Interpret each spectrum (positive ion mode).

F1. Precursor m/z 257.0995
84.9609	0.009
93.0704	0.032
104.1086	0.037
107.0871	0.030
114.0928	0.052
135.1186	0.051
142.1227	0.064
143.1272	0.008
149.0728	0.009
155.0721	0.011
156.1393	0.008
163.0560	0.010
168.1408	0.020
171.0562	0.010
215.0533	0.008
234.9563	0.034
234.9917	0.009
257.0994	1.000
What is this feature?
Tentative composition C10H18NaO6+. This ion alone may not settle the call. Observed at 1.8 min.

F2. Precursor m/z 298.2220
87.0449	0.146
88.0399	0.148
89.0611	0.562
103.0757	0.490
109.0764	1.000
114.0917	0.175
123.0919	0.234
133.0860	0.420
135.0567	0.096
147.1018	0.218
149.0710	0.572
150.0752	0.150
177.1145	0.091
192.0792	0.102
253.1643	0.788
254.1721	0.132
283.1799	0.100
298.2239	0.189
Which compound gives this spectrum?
Tentative composition C13H32NO6+. This scan alone may not settle the call. Observed at 1.8 min.

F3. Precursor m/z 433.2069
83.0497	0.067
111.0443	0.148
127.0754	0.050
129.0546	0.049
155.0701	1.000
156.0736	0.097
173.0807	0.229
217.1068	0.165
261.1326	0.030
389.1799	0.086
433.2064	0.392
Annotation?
[M+H]+ of C20H32O10; best candidate, uncertain: 1,4,7,14,17,20-hexaoxacyclohexacosane-8,13,21,26-tetrone, O=C1CCCCC(=O)OCCOCCOC(=O)CCCCC(=O)OCCOCCO1. Class: Carboxylic acids and derivatives. (p = 0.67). Observed at 1.8 min.
Annotated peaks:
  433.2064: C20H33O10+ precursor
  389.1799: C18H29O9+ (loss of C2H4O)
  217.1068: C10H17O5+
  173.0807: C8H13O4+
  129.0546: C6H9O3+
  127.0754: C7H11O2+
  111.0443: C6H7O2+
  83.0497: C5H7O+
Ranked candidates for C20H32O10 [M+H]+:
  1,4,7,14,17,20-hexaoxacyclohexacosane-8,13,21,26-tetrone, O=C1CCCCC(=O)OCCOCCOC(=O)CCCCC(=O)OCCOCCO1 0.67
  not listed 0.33

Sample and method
Organism or sample type: Homo sapiens
Instrument: Q Exactive
Study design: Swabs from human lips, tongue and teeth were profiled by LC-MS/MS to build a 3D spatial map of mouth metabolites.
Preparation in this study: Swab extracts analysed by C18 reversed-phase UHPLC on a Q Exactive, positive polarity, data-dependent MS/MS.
Material: mouth swab
Method: C18 RP-UHPLC, Q Exactive, positive mode
Study: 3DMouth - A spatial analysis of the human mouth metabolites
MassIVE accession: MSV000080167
